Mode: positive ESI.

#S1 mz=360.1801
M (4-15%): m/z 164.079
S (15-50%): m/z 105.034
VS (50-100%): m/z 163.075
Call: [M+NH4]+ of C20H22O5; best candidate, uncertain: Di(propylene glycol) dibenzoate, CC(COCC(C)OC(=O)c1ccccc1)OC(=O)c1ccccc1. Likely class: Benzene and substituted derivatives. Elutes at 324 s.
Structure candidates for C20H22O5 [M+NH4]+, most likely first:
Di(propylene glycol) dibenzoate, CC(COCC(C)OC(=O)c1ccccc1)OC(=O)c1ccccc1 (53%)
2-(2-benzoyloxypropoxy)propyl benzoate, CC(COC(=O)c1ccccc1)OCC(C)OC(=O)c1ccccc1 (14%)
2-(1-benzoyloxypropan-2-yloxy)propyl benzoate, CC(COC(=O)c1ccccc1)OC(C)COC(=O)c1ccccc1 (6%)
3-(3-benzoyloxypropoxy)propyl benzoate, O=C(OCCCOCCCOC(=O)c1ccccc1)c1ccccc1 (4%)
something else (23%)
Peak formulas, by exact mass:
105.034: C7H5O+
163.075: C10H11O2+

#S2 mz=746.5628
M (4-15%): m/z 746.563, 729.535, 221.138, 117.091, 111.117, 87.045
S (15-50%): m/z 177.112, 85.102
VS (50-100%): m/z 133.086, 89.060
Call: Tentatively CCCCCCCCCCCCCOCCOCCOCCOCCOCCOCCOCCOCCOCCOCCOCCOCCO or a related isomer (C37H76O13, [M+NH4]+). Elutes at 328 s.
Structure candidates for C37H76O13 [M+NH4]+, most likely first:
CCCCCCCCCCCCCOCCOCCOCCOCCOCCOCCOCCOCCOCCOCCOCCOCCO (37%)
CC(C)CCCCCCCCCCOCCOCCOCCOCCOCCOCCOCCOCCOCCOCCOCCOCCO (4%)
something else (59%)
Peak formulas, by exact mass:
85.102: C6H13+
87.045: C4H7O2+
89.060: C4H9O2+
111.117: C8H15+
117.091: C6H13O2+
177.112: C8H17O4+
221.138: C10H21O5+
729.535: C37H77O13+ loss of NH3
746.563: C37H80NO13+ (precursor)

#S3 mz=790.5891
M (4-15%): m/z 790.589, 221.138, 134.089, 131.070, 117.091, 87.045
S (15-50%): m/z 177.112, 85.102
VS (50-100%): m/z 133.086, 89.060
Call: C39H84NO14+; most likely C39H80O14 as [M+NH4]+. No structure assigned. Elutes at 328 s.
Structure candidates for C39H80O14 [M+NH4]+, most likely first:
CCCCCCCCCCCCCOCCOCCOCCOCCOCCOCCOCCOCCOCCOCCOCCOCCOCCO (45%)
CC(C)CCCCCCCCCCOCCOCCOCCOCCOCCOCCOCCOCCOCCOCCOCCOCCOCCO (5%)
something else (50%)
Peak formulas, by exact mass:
85.102: C6H13+
87.045: C4H7O2+
89.060: C4H9O2+
117.091: C6H13O2+
131.070: C6H11O3+
177.112: C8H17O4+
221.138: C10H21O5+
790.589: C39H84NO14+ (precursor)

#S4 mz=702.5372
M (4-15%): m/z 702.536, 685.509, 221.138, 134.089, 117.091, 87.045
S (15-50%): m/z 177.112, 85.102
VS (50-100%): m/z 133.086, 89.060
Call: C35H76NO12+; most likely C35H72O12 as [M+NH4]+. No structure assigned. Likely class: Organooxygen compounds. Elutes at 328 s.
Structure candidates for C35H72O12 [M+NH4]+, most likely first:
CCCCCCCCCCCCCOCCOCCOCCOCCOCCOCCOCCOCCOCCOCCOCCO (47%)
CC(C)CCCCCCCCCCOCCOCCOCCOCCOCCOCCOCCOCCOCCOCCOCCO (4%)
something else (49%)
Peak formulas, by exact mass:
85.102: C6H13+
87.045: C4H7O2+
89.060: C4H9O2+
117.091: C6H13O2+
177.112: C8H17O4+
221.138: C10H21O5+
685.509: C35H73O12+ loss of NH3
702.536: C35H76NO12+ (precursor)

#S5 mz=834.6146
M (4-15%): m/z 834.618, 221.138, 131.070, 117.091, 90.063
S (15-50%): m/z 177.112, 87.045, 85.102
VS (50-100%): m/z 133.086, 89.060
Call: Tentatively CCCCCCCCCCCCCOCCOCCOCCOCCOCCOCCOCCOCCOCCOCCOCCOCCOCCOCCO or a related isomer (C41H84O15, [M+NH4]+). Likely class: Organooxygen compounds. Elutes at 328 s.
Structure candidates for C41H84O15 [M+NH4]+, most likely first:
CCCCCCCCCCCCCOCCOCCOCCOCCOCCOCCOCCOCCOCCOCCOCCOCCOCCOCCO (37%)
CC(C)CCCCCCCCCCOCCOCCOCCOCCOCCOCCOCCOCCOCCOCCOCCOCCOCCOCCO (5%)
something else (58%)
Peak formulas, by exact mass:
85.102: C6H13+
87.045: C4H7O2+
89.060: C4H9O2+
117.091: C6H13O2+
131.070: C6H11O3+
177.112: C8H17O4+
221.138: C10H21O5+
834.618: C41H88NO15+ (precursor)

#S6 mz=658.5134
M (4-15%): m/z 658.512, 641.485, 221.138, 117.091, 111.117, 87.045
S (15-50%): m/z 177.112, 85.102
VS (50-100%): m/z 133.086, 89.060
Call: Tentatively C13-Alcohol-10-ethoxylate, CCCCCCCCCCCCCOCCOCCOCCOCCOCCOCCOCCOCCOCCOCCO or a related isomer (C33H68O11, [M+NH4]+). Likely class: Organooxygen compounds. Elutes at 328 s.
Structure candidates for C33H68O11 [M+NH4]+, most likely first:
C13-Alcohol-10-ethoxylate, CCCCCCCCCCCCCOCCOCCOCCOCCOCCOCCOCCOCCOCCOCCO (41%)
CC(C)CCCCCCCCCCOCCOCCOCCOCCOCCOCCOCCOCCOCCOCCO (5%)
something else (54%)
Peak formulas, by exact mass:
85.102: C6H13+
87.045: C4H7O2+
89.060: C4H9O2+
111.117: C8H15+
117.091: C6H13O2+
177.112: C8H17O4+
221.138: C10H21O5+
641.485: C33H69O11+ loss of NH3
658.512: C33H72NO11+ (precursor)

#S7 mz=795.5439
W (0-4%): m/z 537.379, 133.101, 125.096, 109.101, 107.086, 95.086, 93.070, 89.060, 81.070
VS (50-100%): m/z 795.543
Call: Tentatively CCCCCCCCCCCCCOCCOCCOCCOCCOCCOCCOCCOCCOCCOCCOCCOCCOCCO or a related isomer (C39H80O14, [M+Na]+). Likely class: Organooxygen compounds. This ion alone may not settle the call. Elutes at 329 s.
Peak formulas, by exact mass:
81.070: C6H9+
89.060: C4H9O2+
93.070: C7H9+
95.086: C7H11+
107.086: C8H11+
109.101: C8H13+
795.543: C39H80NaO14+ (precursor)

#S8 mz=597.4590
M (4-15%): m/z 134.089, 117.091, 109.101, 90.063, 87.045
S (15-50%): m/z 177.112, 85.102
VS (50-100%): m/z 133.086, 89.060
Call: Low-mass fragments fit 117.091 C6H13O2+, 89.060 C4H9O2+, 87.045 C4H7O2+, 85.102 C6H13+. Formula candidates: C31H65O10+ 0.14; C30H66N2O7P+ 0.09. Elutes at 332 s.

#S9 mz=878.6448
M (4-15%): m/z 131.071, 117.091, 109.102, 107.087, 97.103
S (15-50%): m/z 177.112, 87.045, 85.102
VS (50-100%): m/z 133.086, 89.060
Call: C43H92NO16+; most likely C43H88O16 as [M+NH4]+. No structure assigned. Elutes at 335 s.
Structure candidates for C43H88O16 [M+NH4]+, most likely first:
CCCCCCCCCCCCCOCCOCCOCCOCCOCCOCCOCCOCCOCCOCCOCCOCCOCCOCCOCCO (36%)
CC(C)CCCCCCCCCCOCCOCCOCCOCCOCCOCCOCCOCCOCCOCCOCCOCCOCCOCCOCCO (7%)
something else (57%)
Peak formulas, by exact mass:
85.102: C6H13+
87.045: C4H7O2+
89.060: C4H9O2+
109.102: C8H13+
117.091: C6H13O2+
131.071: C6H11O3+
177.112: C8H17O4+

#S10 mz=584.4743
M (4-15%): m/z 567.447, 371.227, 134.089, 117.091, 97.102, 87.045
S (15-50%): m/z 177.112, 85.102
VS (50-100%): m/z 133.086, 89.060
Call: Tentatively CCCCCCCCCCCCCCOCCOCCOCCOCCOCCOCCOCCOCCO or a related isomer (C30H62O9, [M+NH4]+). Likely class: Organooxygen compounds. Elutes at 339 s.
Structure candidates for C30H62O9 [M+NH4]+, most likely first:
CCCCCCCCCCCCCCOCCOCCOCCOCCOCCOCCOCCOCCO (64%)
something else (36%)
Peak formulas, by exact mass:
85.102: C6H13+
87.045: C4H7O2+
89.060: C4H9O2+
97.102: C7H13+
117.091: C6H13O2+
177.112: C8H17O4+
371.227: C16H35O9+
567.447: C30H63O9+ loss of NH3

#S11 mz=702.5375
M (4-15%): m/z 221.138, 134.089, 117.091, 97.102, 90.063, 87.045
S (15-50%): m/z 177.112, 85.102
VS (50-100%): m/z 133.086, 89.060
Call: C35H76NO12+; most likely C35H72O12 as [M+NH4]+. No structure assigned. Likely class: Organooxygen compounds. Elutes at 339 s.
Structure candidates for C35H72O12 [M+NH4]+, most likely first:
CCCCCCCCCCCCCOCCOCCOCCOCCOCCOCCOCCOCCOCCOCCOCCO (47%)
CC(C)CCCCCCCCCCOCCOCCOCCOCCOCCOCCOCCOCCOCCOCCOCCO (4%)
something else (49%)
Peak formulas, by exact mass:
85.102: C6H13+
87.045: C4H7O2+
89.060: C4H9O2+
97.102: C7H13+
117.091: C6H13O2+
177.112: C8H17O4+
221.138: C10H21O5+

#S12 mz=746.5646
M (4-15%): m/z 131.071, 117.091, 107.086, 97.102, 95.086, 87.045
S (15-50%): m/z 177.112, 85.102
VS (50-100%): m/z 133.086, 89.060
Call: Tentatively CCCCCCCCCCCCCOCCOCCOCCOCCOCCOCCOCCOCCOCCOCCOCCOCCO or a related isomer (C37H76O13, [M+NH4]+). Elutes at 339 s.
Structure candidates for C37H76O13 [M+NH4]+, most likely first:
CCCCCCCCCCCCCOCCOCCOCCOCCOCCOCCOCCOCCOCCOCCOCCOCCO (37%)
CC(C)CCCCCCCCCCOCCOCCOCCOCCOCCOCCOCCOCCOCCOCCOCCOCCO (4%)
something else (59%)
Peak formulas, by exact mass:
85.102: C6H13+
87.045: C4H7O2+
89.060: C4H9O2+
95.086: C7H11+
97.102: C7H13+
107.086: C8H11+
117.091: C6H13O2+
131.071: C6H11O3+
177.112: C8H17O4+

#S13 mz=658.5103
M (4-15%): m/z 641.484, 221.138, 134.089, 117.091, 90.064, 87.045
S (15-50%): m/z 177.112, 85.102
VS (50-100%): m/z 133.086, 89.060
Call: Tentatively C13-Alcohol-10-ethoxylate, CCCCCCCCCCCCCOCCOCCOCCOCCOCCOCCOCCOCCOCCOCCO or a related isomer (C33H68O11, [M+NH4]+). Likely class: Organooxygen compounds. Elutes at 340 s.
Structure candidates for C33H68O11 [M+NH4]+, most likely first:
C13-Alcohol-10-ethoxylate, CCCCCCCCCCCCCOCCOCCOCCOCCOCCOCCOCCOCCOCCOCCO (41%)
CC(C)CCCCCCCCCCOCCOCCOCCOCCOCCOCCOCCOCCOCCOCCO (5%)
something else (54%)
Peak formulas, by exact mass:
85.102: C6H13+
87.045: C4H7O2+
89.060: C4H9O2+
117.091: C6H13O2+
177.112: C8H17O4+
221.138: C10H21O5+
641.484: C33H69O11+ loss of NH3

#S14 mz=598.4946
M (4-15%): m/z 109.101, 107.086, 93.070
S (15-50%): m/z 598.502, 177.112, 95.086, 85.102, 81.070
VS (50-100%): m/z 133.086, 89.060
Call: Low-mass fragments fit 109.101 C8H13+, 107.086 C8H11+, 95.086 C7H11+, 93.070 C7H9+, 89.060 C4H9O2+, 85.102 C6H13+, 81.070 C6H9+. Elutes at 340 s.

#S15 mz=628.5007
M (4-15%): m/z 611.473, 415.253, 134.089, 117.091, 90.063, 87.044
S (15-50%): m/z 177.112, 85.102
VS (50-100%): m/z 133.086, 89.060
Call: Tentatively CCCCCCCCCCCCCCOCCOCCOCCOCCOCCOCCOCCOCCOCCO or a related isomer (C32H66O10, [M+NH4]+). Likely class: Organooxygen compounds. Elutes at 341 s.
Structure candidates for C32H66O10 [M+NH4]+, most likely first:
CCCCCCCCCCCCCCOCCOCCOCCOCCOCCOCCOCCOCCOCCO (62%)
something else (38%)
Peak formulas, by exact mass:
85.102: C6H13+
87.044: C4H7O2+
89.060: C4H9O2+
117.091: C6H13O2+
177.112: C8H17O4+
415.253: C18H39O10+
611.473: C32H67O10+ loss of NH3

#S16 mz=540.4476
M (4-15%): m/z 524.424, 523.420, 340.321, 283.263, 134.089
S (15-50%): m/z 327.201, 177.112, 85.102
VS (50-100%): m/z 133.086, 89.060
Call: Tentatively CCCCCCCCCCCCCCOCCOCCOCCOCCOCCOCCOCCO or a related isomer (C28H58O8, [M+NH4]+). Likely class: Organooxygen compounds. Elutes at 341 s.
Structure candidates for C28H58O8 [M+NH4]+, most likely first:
CCCCCCCCCCCCCCOCCOCCOCCOCCOCCOCCOCCO (52%)
something else (48%)
Peak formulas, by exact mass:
85.102: C6H13+
283.263: C18H35O2+
327.201: C14H31O8+
523.420: C28H59O8+ loss of NH3

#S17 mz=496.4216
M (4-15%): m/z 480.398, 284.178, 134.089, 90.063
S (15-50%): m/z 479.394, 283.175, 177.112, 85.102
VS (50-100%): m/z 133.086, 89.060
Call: Tentatively 3,6,9,12,15,18-Hexaoxadotriacontan-1-ol, CCCCCCCCCCCCCCOCCOCCOCCOCCOCCOCCO or a related isomer (C26H54O7, [M+NH4]+). Likely class: Organooxygen compounds. Elutes at 341 s.
Structure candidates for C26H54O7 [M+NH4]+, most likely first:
3,6,9,12,15,18-Hexaoxadotriacontan-1-ol, CCCCCCCCCCCCCCOCCOCCOCCOCCOCCOCCO (58%)
something else (42%)
Peak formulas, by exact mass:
85.102: C6H13+
283.175: C12H27O7+
479.394: C26H55O7+ loss of NH3

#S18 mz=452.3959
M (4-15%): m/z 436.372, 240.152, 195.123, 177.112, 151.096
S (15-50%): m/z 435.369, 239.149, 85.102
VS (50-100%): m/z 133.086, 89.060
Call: Tentatively CCCCCCCCCCCCCCOCCOCCOCCOCCOCCO or a related isomer (C24H50O6, [M+NH4]+). Likely class: Organooxygen compounds. Elutes at 341 s.
Structure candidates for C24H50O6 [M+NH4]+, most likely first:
CCCCCCCCCCCCCCOCCOCCOCCOCCOCCO (54%)
something else (46%)
Peak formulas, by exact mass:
85.102: C6H13+
151.096: C6H15O4+
195.123: C8H19O5+
239.149: C10H23O6+
435.369: C24H51O6+ loss of NH3

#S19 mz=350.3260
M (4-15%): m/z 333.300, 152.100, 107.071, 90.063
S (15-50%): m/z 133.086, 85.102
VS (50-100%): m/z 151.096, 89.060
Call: Tentatively 2-[2-(2-tridecoxyethoxy)ethoxy]ethanol, CCCCCCCCCCCCCOCCOCCOCCO or a related isomer (C19H40O4, [M+NH4]+). Likely class: Organooxygen compounds. Elutes at 343 s.
Structure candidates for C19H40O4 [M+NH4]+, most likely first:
2-[2-(2-tridecoxyethoxy)ethoxy]ethanol, CCCCCCCCCCCCCOCCOCCOCCO (56%)
2-[2-[2-(11-methyldodecoxy)ethoxy]ethoxy]ethanol, CC(C)CCCCCCCCCCOCCOCCOCCO (7%)
something else (37%)
Peak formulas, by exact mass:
85.102: C6H13+
107.071: C4H11O3+
151.096: C6H15O4+
333.300: C19H41O4+ loss of NH3

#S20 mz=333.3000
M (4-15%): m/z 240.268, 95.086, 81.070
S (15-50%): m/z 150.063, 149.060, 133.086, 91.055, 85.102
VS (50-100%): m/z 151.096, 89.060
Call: Tentatively 2-[2-(2-tridecoxyethoxy)ethoxy]ethanol, CCCCCCCCCCCCCOCCOCCOCCO or a related isomer (C19H40O4, [M+H]+). Likely class: Organooxygen compounds. Elutes at 343 s.
Structure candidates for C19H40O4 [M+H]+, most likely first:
2-[2-(2-tridecoxyethoxy)ethoxy]ethanol, CCCCCCCCCCCCCOCCOCCOCCO (61%)
2-[2-[2-(11-methyldodecoxy)ethoxy]ethoxy]ethanol, CC(C)CCCCCCCCCCOCCOCCOCCO (4%)
something else (35%)
Peak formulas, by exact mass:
81.070: C6H9+
85.102: C6H13+
91.055: C7H7+
95.086: C7H11+
151.096: C6H15O4+

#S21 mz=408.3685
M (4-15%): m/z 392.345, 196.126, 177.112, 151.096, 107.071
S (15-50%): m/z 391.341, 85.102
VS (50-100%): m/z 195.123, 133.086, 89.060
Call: Tentatively 2-[2-[2-(2-tetradecoxyethoxy)ethoxy]ethoxy]ethanol, CCCCCCCCCCCCCCOCCOCCOCCOCCO or a related isomer (C22H46O5, [M+NH4]+). Likely class: Organooxygen compounds. Elutes at 343 s.
Structure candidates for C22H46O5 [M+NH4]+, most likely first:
2-[2-[2-(2-tetradecoxyethoxy)ethoxy]ethoxy]ethanol, CCCCCCCCCCCCCCOCCOCCOCCOCCO (69%)
something else (31%)
Peak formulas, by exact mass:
85.102: C6H13+
107.071: C4H11O3+
151.096: C6H15O4+
195.123: C8H19O5+
391.341: C22H47O5+ loss of NH3

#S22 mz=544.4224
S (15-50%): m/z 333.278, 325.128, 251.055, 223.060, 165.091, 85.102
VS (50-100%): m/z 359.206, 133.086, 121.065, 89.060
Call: C30H58NO7+; most likely C30H54O7 as [M+NH4]+. No structure assigned. A better scan would help confirm this. Elutes at 344 s.
Peak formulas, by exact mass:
85.102: C6H13+
121.065: C8H9O+
165.091: C10H13O2+
223.060: C11H11O5+
359.206: C18H31O7+

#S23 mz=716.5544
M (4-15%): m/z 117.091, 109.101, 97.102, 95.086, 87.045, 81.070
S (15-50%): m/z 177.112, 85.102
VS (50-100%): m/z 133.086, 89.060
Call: Tentatively CCCCCCCCCCCCCCOCCOCCOCCOCCOCCOCCOCCOCCOCCOCCOCCO or a related isomer (C36H74O12, [M+NH4]+). Likely class: Organooxygen compounds. Elutes at 345 s.
Structure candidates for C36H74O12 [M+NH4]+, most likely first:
CCCCCCCCCCCCCCOCCOCCOCCOCCOCCOCCOCCOCCOCCOCCOCCO (65%)
something else (35%)
Peak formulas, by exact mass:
81.070: C6H9+
85.102: C6H13+
87.045: C4H7O2+
89.060: C4H9O2+
95.086: C7H11+
97.102: C7H13+
109.101: C8H13+
117.091: C6H13O2+
177.112: C8H17O4+

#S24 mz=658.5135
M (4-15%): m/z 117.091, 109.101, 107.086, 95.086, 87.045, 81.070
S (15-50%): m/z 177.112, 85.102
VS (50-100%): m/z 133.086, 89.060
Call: Low-mass fragments fit 117.091 C6H13O2+, 109.101 C8H13+, 107.086 C8H11+, 95.086 C7H11+, 89.060 C4H9O2+, 87.045 C4H7O2+, 85.102 C6H13+, 81.070 C6H9+. Elutes at 345 s.

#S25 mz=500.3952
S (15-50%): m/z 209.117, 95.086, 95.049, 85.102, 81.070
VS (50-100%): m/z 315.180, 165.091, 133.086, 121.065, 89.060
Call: Tentatively CCCCCCCCCCCCc1ccc(OCCOCCOCCOCCOCCO)cc1 or a related isomer (C28H50O6, [M+NH4]+). Elutes at 346 s.
Structure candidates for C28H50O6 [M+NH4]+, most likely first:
CCCCCCCCCCCCc1ccc(OCCOCCOCCOCCOCCO)cc1 (32%)
something else (68%)
Peak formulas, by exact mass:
81.070: C6H9+
85.102: C6H13+
95.049: C6H7O+
95.086: C7H11+
121.065: C8H9O+
165.091: C10H13O2+
209.117: C12H17O3+
315.180: C16H27O6+

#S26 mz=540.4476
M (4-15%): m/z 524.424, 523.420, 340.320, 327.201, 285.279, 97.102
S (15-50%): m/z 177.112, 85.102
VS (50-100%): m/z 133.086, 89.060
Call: Tentatively CCCCCCCCCCCCCCOCCOCCOCCOCCOCCOCCOCCO or a related isomer (C28H58O8, [M+NH4]+). Likely class: Organooxygen compounds. Elutes at 347 s.
Structure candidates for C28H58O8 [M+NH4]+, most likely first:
CCCCCCCCCCCCCCOCCOCCOCCOCCOCCOCCOCCO (52%)
something else (48%)
Peak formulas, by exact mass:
85.102: C6H13+
97.102: C7H13+
285.279: C18H37O2+
327.201: C14H31O8+
523.420: C28H59O8+ loss of NH3

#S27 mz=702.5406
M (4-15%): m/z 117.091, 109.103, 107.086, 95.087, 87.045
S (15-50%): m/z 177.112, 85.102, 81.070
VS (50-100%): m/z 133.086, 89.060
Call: Low-mass fragments fit 117.091 C6H13O2+, 107.086 C8H11+, 89.060 C4H9O2+, 87.045 C4H7O2+, 85.102 C6H13+, 81.070 C6H9+. Elutes at 347 s.

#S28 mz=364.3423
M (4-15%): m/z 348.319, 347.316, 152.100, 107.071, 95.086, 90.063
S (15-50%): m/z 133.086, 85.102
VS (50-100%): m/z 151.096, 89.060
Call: Tentatively 2-[2-(2-tetradecoxyethoxy)ethoxy]ethanol, CCCCCCCCCCCCCCOCCOCCOCCO or a related isomer (C20H42O4, [M+NH4]+). Likely class: Organooxygen compounds. Elutes at 348 s.
Structure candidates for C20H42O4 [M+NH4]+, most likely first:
2-[2-(2-tetradecoxyethoxy)ethoxy]ethanol, CCCCCCCCCCCCCCOCCOCCOCCO (60%)
something else (40%)
Peak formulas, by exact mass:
85.102: C6H13+
95.086: C7H11+
107.071: C4H11O3+
151.096: C6H15O4+
347.316: C20H43O4+ loss of NH3

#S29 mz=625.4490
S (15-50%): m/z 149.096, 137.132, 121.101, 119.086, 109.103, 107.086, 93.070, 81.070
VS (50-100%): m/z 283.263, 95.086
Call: Low-mass fragments fit 137.132 C10H17+, 119.086 C9H11+, 107.086 C8H11+, 95.086 C7H11+, 93.070 C7H9+, 81.070 C6H9+. Elutes at 348 s.

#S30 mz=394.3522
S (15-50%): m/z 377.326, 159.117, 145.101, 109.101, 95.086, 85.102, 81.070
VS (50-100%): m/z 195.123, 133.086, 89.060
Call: Tentative composition C21H48NO5+. Elutes at 349 s.
Structure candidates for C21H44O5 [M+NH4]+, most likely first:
2-[2-[2-(2-tridecoxyethoxy)ethoxy]ethoxy]ethanol, CCCCCCCCCCCCCOCCOCCOCCOCCO (31%)
2-[2-[2-[2-(11-methyldodecoxy)ethoxy]ethoxy]ethoxy]ethanol, CC(C)CCCCCCCCCCOCCOCCOCCOCCO (4%)
something else (65%)
Peak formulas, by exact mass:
81.070: C6H9+
85.102: C6H13+
95.086: C7H11+
109.101: C8H13+
145.101: C11H13+
159.117: C12H15+
195.123: C8H19O5+
377.326: C21H45O5+ loss of NH3

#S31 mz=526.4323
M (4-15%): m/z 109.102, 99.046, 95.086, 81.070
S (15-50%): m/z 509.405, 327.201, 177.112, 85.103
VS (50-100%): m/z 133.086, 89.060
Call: C27H60NO8+; most likely C27H56O8 as [M+NH4]+. No structure assigned. Likely class: Organooxygen compounds. A better scan would help confirm this. Elutes at 349 s.
Structure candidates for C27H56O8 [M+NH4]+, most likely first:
CCCCCCCCCCCCCOCCOCCOCCOCCOCCOCCOCCO (30%)
CC(C)CCCCCCCCCCOCCOCCOCCOCCOCCOCCOCCO (13%)
something else (57%)
Peak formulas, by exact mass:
81.070: C6H9+
95.086: C7H11+
109.102: C8H13+
327.201: C14H31O8+
509.405: C27H57O8+ loss of NH3

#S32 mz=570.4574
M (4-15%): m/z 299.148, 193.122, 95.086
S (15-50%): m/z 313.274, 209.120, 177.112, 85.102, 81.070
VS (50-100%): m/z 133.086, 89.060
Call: C29H64NO9+; most likely C29H60O9 as [M+NH4]+. No structure assigned. Likely class: Organooxygen compounds. A better scan would help confirm this. Elutes at 350 s.
Structure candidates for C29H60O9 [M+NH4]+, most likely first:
CCCCCCCCCCCC(C)OCCOCCOCCOCCOCCOCCOCCOCCO (21%)
CCCCCCCCCCCCCOCCOCCOCCOCCOCCOCCOCCOCCO (11%)
CCCCCCCCCCC(CC)OCCOCCOCCOCCOCCOCCOCCOCCO (in silico) (3%)
CCCCCCC(CCCCCC)OCCOCCOCCOCCOCCOCCOCCOCCO (in silico) (3%)
something else (62%)
Peak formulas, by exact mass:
81.070: C6H9+
85.102: C6H13+
89.060: C4H9O2+
95.086: C7H11+
177.112: C8H17O4+
193.122: C12H17O2+
313.274: C19H37O3+

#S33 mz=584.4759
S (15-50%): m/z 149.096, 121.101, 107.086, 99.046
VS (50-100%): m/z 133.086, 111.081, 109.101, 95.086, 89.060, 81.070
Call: Ion formula C30H66NO9+; adduct and structure open. Likely class: Organooxygen compounds. A better scan would help confirm this. Elutes at 350 s.
Peak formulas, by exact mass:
81.070: C6H9+
89.060: C4H9O2+
95.086: C7H11+
107.086: C8H11+
109.101: C8H13+
111.081: C7H11O+

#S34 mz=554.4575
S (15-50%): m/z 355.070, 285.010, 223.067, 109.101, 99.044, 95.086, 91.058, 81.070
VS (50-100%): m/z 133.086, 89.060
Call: Low-mass fragments fit 109.101 C8H13+, 99.044 C5H7O2+, 95.086 C7H11+, 89.060 C4H9O2+, 81.070 C6H9+. Elutes at 351 s.

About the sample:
Source given for the study: drinking fountain
Mass spectrometer: Q Exactive
Preparation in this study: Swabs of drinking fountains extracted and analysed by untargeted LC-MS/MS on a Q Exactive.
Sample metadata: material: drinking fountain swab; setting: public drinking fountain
Project: Wide MS Course Human Habitat Group 5
Accession: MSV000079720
